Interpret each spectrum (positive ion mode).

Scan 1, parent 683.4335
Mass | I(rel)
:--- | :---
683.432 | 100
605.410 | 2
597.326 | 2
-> Tentatively Dereplicator Identification - 26-deoxylaidlomycin, CCC(=O)OC(C(C)C(=O)O)C(C)C1OC2(CCC(C)(C3CCC(C)(C4OC(C5OC(C)(O)C(C)CC5C)CC4C)O3)O2)CC(O)C1C (C37H62O11, [M+H]+). A better scan would help confirm this. Confidence 0.60. RT = 8.4 min.
Possible structures for C37H62O11 [M+H]+ (probability): 60% Dereplicator Identification - 26-deoxylaidlomycin, CCC(=O)OC(C(C)C(=O)O)C(C)C1OC2(CCC(C)(C3CCC(C)(C4OC(C5OC(C)(O)C(C)CC5C)CC4C)O3)O2)CC(O)C1C; 3% CCC(=O)OC(C(C)C(=O)O)C(C)C1OC2(CCC1C)CCC(C)(C1CCC(C)(C3OC(C4OC(O)(CO)C(C)CC4C)CC3C)O1)O2 (in silico); 37% other
Annotated peaks: 597.326 = C31H49O11+ (C6H14 lost); 605.410 = C35H57O8+ (C2H6O3 lost); 683.432 = C37H63O11+ precursor

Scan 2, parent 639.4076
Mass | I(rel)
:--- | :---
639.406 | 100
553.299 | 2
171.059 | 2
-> Tentative composition C33H60NaO10+. A better scan would help confirm this. RT = 8.4 min

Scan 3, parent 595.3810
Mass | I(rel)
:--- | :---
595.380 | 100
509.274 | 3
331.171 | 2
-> Tentative composition C33H55O9+. A better scan would help confirm this. Confidence 0.82. RT = 8.4 min.
Annotated peaks: 331.171 = C16H27O7+; 509.274 = C27H41O9+ (C6H14 lost); 595.380 = C33H55O9+ precursor

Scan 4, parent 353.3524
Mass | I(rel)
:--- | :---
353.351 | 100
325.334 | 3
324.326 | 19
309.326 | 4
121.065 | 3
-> C22H45N2O+; most likely C22H44N2O as [M+H]+. No structure assigned. Confidence 0.77. RT = 8.6 min.
Possible structures (probability): 43% 2-(2-heptadecyl-4,5-dihydroimidazol-1-yl)ethanol, CCCCCCCCCCCCCCCCCC1=NCCN1CCO as [M+H]+; 4% CCCCCCCCCCCCCCCC1=NCC[N+]1(CC)CCO as [M]+; 53% other
Annotated peaks: 121.065 = C8H9O+; 309.326 = C20H41N2+ (C2H4O lost); 324.326 = C21H42NO+ (CH3N lost); 353.351 = C22H45N2O+ precursor

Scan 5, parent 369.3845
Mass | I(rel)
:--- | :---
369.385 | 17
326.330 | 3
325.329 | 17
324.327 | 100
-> [M+H]+ of C23H48N2O; probably Stearamidopropyl dimethylamine, CCCCCCCCCCCCCCCCCC(=O)NCCCN(C)C or a near isomer. Class: Fatty Acyls. Confidence 0.80. RT = 8.6 min.
Possible structures for C23H48N2O [M+H]+ (probability): 80% Stearamidopropyl dimethylamine, CCCCCCCCCCCCCCCCCC(=O)NCCCN(C)C; 20% other
Annotated peaks: 324.327 = C21H42NO+ (C2H7N lost); 369.385 = C23H49N2O+ precursor

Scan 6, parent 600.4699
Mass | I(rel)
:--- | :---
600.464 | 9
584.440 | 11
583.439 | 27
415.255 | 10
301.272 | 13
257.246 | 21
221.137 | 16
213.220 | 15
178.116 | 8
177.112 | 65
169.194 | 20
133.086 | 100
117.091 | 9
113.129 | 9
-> Tentatively Polidocanol, CCCCCCCCCCCCOCCOCCOCCOCCOCCOCCOCCOCCOCCO or a related isomer (C30H62O10, [M+NH4]+). Class: Organooxygen compounds. Confidence 0.58. RT = 8.7 min.
Possible structures for C30H62O10 [M+NH4]+ (probability): 58% Polidocanol, CCCCCCCCCCCCOCCOCCOCCOCCOCCOCCOCCOCCOCCO; 42% other
Annotated peaks: 117.091 = C6H13O2+; 133.086 = C6H13O3+; 169.194 = C12H25+; 213.220 = C14H29O+; 221.137 = C10H21O5+; 257.246 = C16H33O2+; 301.272 = C18H37O3+; 415.255 = C18H39O10+ (C12H27N lost); 583.439 = C30H63O10+ (NH3 lost); 600.464 = C30H66NO10+ precursor

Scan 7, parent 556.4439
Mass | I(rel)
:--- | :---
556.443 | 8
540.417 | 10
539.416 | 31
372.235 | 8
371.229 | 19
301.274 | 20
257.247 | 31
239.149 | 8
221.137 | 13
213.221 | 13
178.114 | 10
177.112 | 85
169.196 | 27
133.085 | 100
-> Tentatively Octaethylene glycol monododecyl ether, CCCCCCCCCCCCOCCOCCOCCOCCOCCOCCOCCOCCO or a related isomer (C28H58O9, [M+NH4]+). Class: Organooxygen compounds. Confidence 0.60. RT = 8.7 min.
Possible structures for C28H58O9 [M+NH4]+ (probability): 60% Octaethylene glycol monododecyl ether, CCCCCCCCCCCCOCCOCCOCCOCCOCCOCCOCCOCCO; 40% other
Annotated peaks: 133.085 = C6H13O3+; 169.196 = C12H25+; 213.221 = C14H29O+; 221.137 = C10H21O5+; 239.149 = C10H23O6+; 257.247 = C16H33O2+; 301.274 = C18H37O3+; 371.229 = C16H35O9+ (C12H27N lost); 539.416 = C28H59O9+ (NH3 lost); 556.443 = C28H62NO9+ precursor

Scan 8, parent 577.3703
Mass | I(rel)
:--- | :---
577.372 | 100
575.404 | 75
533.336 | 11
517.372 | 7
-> Ion formula C28H58KO9+; adduct and structure open. Another ion of the same compound would help confirm this. RT = 8.7 min

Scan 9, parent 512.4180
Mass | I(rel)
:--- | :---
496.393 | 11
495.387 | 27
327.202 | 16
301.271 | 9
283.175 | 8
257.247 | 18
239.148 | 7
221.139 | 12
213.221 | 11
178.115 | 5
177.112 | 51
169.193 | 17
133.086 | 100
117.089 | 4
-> Tentatively Dodecylheptaglycol, CCCCCCCCCCCCOCCOCCOCCOCCOCCOCCOCCO or a related isomer (C26H54O8, [M+NH4]+). Class: Organooxygen compounds. Confidence 0.64. RT = 8.7 min.
Possible structures for C26H54O8 [M+NH4]+ (probability): 64% Dodecylheptaglycol, CCCCCCCCCCCCOCCOCCOCCOCCOCCOCCOCCO; 36% other
Annotated peaks: 133.086 = C6H13O3+; 169.193 = C12H25+; 213.221 = C14H29O+; 221.139 = C10H21O5+; 239.148 = C10H23O6+; 257.247 = C16H33O2+; 283.175 = C12H27O7+; 327.202 = C14H31O8+ (C12H27N lost); 495.387 = C26H55O8+ (NH3 lost)

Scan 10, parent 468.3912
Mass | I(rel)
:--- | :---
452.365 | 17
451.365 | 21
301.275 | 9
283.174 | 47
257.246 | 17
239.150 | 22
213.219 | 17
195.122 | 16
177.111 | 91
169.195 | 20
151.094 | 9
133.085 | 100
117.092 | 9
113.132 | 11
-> Tentatively Hexaethylene glycol monododecyl ether, CCCCCCCCCCCCOCCOCCOCCOCCOCCOCCO or a related isomer (C24H50O7, [M+NH4]+). Class: Organooxygen compounds. Confidence 0.53. RT = 8.7 min.
Possible structures for C24H50O7 [M+NH4]+ (probability): 53% Hexaethylene glycol monododecyl ether, CCCCCCCCCCCCOCCOCCOCCOCCOCCOCCO; 47% other
Annotated peaks: 113.132 = C8H17+; 117.092 = C6H13O2+; 169.195 = C12H25+; 195.122 = C8H19O5+; 213.219 = C14H29O+; 239.150 = C10H23O6+; 257.246 = C16H33O2+; 283.174 = C12H27O7+ (C12H27N lost); 451.365 = C24H51O7+ (NH3 lost)

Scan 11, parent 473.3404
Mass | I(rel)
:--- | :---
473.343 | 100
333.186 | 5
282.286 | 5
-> Tentative composition C24H50NaO7+. Another ion of the same compound would help confirm this. RT = 8.9 min

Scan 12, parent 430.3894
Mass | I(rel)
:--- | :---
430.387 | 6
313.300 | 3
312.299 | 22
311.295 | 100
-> Tentatively bis(2-hydroxyethyl)-methyl-(2-octadecanoyloxyethyl)azanium, CCCCCCCCCCCCCCCCCC(=O)OCC[N+](C)(CCO)CCO or a related isomer (C25H52NO4, [M]+). Confidence 0.62. RT = 8.9 min.
Possible structures (probability): 62% bis(2-hydroxyethyl)-methyl-(2-octadecanoyloxyethyl)azanium, CCCCCCCCCCCCCCCCCC(=O)OCC[N+](C)(CCO)CCO as [M]+; 4% 2-(2-prop-2-enoxyethoxy)ethyl octadecanoate, C=CCOCCOCCOC(=O)CCCCCCCCCCCCCCCCC as [M+NH4]+; 3% 2-[2-[2-(methylamino)ethoxy]ethoxy]ethyl octadecanoate, CCCCCCCCCCCCCCCCCC(=O)OCCOCCOCCNC as [M+H]+; 31% other
Annotated peaks: 311.295 = C20H39O2+ (C5H13NO2 lost); 430.387 = C25H52NO4+ precursor

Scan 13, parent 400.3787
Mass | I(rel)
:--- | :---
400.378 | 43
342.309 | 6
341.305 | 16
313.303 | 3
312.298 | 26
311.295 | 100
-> C24H50NO3+; most likely C24H50NO3 as [M]+. No structure assigned. Confidence 0.81. RT = 9.1 min.
Annotated peaks: 311.295 = C20H39O2+ (C4H11NO lost); 341.305 = C21H41O3+ (C3H9N lost); 400.378 = C24H50NO3+ precursor

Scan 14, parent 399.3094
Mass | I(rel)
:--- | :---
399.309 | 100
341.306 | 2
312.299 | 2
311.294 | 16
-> Tentatively 2-[2-[2-(2-tridecan-7-yloxyethoxy)ethoxy]ethoxy]ethanol, CCCCCCC(CCCCCC)OCCOCCOCCOCCO or a related isomer (C21H44O5, [M+Na]+). Class: Organooxygen compounds. Another ion of the same compound would help confirm this. Confidence 0.51. RT = 9.2 min.
Annotated peaks: 311.294 = C20H39O2+ (CH5NaO3 lost); 341.306 = C21H41O3+ (H3NaO2 lost); 399.309 = C21H44NaO5+ precursor

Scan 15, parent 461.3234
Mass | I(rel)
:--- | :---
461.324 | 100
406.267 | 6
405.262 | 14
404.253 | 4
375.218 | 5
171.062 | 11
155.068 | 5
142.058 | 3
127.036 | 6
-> C26H46NaO5+; most likely C26H46O5 as [M+Na]+. No structure assigned. Class: Benzene and substituted derivatives. A better scan would help confirm this. Confidence 0.82. RT = 9.3 min.
Annotated peaks: 127.036 = C4H8NaO3+; 155.068 = C6H12NaO3+; 171.062 = C6H12NaO4+; 375.218 = C20H32NaO5+ (C6H14 lost); 405.262 = C22H38NaO5+ (C4H8 lost); 461.324 = C26H46NaO5+ precursor

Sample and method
Species named by the depositors: Homo sapiens
Mass spectrometer: maXis
Sample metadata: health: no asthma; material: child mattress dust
Dataset: Mattress Dust
